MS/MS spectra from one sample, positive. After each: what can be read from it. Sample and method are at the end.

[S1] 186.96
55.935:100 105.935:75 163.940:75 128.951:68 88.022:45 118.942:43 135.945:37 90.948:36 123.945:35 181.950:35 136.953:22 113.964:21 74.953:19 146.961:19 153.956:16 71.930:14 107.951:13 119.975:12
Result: Reads as inorganic or metal-containing ion. Confidence 0.80. RT 222 s.

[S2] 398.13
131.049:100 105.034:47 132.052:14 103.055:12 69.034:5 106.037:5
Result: Best ion formula, uncertain: C22H21O7+. What was isolated is the M+1 isotope of that ion. Confidence 0.63. RT 225 s.

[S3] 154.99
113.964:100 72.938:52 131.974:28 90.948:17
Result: Reads as inorganic or metal-containing ion. Confidence 0.80. RT 212 s.

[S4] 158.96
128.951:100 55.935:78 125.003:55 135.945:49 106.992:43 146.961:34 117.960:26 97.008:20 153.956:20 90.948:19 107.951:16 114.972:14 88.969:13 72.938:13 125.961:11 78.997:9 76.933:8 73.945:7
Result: Reads as inorganic or metal-containing ion. Confidence 0.80. RT 221 s.

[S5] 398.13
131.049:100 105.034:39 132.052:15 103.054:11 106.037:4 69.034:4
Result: Best ion formula, uncertain: C22H21O7+. What was isolated is the M+1 isotope of that ion. Confidence 0.58. RT 210 s.

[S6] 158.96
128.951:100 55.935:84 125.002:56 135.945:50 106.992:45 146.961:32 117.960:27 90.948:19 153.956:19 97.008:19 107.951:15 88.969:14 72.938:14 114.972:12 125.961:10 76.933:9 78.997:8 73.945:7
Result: Reads as inorganic or metal-containing ion. Confidence 0.80. RT 224 s.

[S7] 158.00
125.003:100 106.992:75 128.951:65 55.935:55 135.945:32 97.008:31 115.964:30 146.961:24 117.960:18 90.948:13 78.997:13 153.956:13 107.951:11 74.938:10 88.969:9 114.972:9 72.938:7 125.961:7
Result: Reads as inorganic or metal-containing ion. Confidence 0.80. RT 224 s.

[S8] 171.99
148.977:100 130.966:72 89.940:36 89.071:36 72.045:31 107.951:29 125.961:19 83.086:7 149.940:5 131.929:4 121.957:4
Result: Reads as inorganic or metal-containing ion. Confidence 0.80. RT 225 s.

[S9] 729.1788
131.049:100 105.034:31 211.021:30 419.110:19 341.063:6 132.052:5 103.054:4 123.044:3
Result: Not annotated. RT 217 s.

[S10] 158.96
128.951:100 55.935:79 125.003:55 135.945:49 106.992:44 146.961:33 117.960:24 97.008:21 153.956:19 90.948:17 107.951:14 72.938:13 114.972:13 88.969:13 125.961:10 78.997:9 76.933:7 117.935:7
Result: Reads as inorganic or metal-containing ion. Confidence 0.80. RT 217 s.

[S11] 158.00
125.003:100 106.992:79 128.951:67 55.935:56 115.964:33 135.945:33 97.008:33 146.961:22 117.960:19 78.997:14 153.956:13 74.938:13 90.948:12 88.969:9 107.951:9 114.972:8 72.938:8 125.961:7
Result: Reads as inorganic or metal-containing ion. Confidence 0.80. RT 221 s.

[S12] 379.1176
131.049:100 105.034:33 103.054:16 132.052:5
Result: By mass alone: 103.054 C8H7+. RT 207 s.

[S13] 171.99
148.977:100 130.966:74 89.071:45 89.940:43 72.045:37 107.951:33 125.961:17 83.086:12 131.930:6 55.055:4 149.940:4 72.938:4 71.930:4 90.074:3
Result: Reads as inorganic or metal-containing ion. Confidence 0.80. RT 221 s.

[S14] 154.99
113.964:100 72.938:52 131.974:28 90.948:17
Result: Reads as inorganic or metal-containing ion. Confidence 0.80. RT 216 s.

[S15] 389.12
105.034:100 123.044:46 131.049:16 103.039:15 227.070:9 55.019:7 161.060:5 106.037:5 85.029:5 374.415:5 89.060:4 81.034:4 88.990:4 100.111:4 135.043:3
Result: By mass alone: 123.044 C7H7O2+, 103.039 C4H7O3+, 85.029 C4H5O2+. RT 209 s.

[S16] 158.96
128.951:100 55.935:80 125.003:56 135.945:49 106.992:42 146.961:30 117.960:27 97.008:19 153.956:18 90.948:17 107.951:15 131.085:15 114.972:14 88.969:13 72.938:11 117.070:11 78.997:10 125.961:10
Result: Reads as inorganic or metal-containing ion. Confidence 0.80. RT 214 s.

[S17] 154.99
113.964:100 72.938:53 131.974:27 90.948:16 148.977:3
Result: Reads as inorganic or metal-containing ion. Confidence 0.80. RT 219 s.

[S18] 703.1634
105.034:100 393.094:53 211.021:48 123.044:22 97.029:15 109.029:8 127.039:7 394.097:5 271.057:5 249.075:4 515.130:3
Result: By mass alone: 127.039 C6H7O3+, 123.044 C7H7O2+, 109.029 C6H5O2+, 97.029 C5H5O2+. RT 216 s.

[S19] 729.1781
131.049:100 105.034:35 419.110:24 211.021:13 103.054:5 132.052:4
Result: Unknown. RT 207 s.

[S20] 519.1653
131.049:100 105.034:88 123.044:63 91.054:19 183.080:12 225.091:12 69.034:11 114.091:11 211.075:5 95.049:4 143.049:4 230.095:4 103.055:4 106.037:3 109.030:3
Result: By mass alone: 123.044 C7H7O2+, 114.091 C6H12NO+, 91.054 C7H7+, 69.034 C4H5O+. RT 208 s.

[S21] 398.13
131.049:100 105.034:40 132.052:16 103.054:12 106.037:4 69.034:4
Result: By mass alone: 103.054 C8H7+. RT 213 s.

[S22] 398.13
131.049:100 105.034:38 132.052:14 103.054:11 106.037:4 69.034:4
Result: Best ion formula, uncertain: C22H21O7+. What was isolated is the M+1 isotope of that ion. Confidence 0.54. RT 221 s.

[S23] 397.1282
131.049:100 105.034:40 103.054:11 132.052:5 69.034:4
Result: By mass alone: 103.054 C8H7+. RT 207 s.

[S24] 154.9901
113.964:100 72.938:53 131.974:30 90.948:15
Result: Reads as inorganic or metal-containing ion. Confidence 0.80. RT 208 s.

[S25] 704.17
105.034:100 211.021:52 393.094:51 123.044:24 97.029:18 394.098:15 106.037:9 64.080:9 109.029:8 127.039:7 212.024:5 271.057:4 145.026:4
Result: By mass alone: 127.039 C6H7O3+, 123.044 C7H7O2+, 109.029 C6H5O2+, 97.029 C5H5O2+. RT 217 s.

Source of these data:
Source: Euphorbiaceae
Instrument: Q-Exactive Plus
Preparation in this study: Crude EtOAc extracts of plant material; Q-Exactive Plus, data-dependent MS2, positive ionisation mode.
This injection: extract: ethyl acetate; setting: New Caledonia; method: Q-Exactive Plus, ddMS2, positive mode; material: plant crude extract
Study: New Caledonian Euphorbiaceae part1
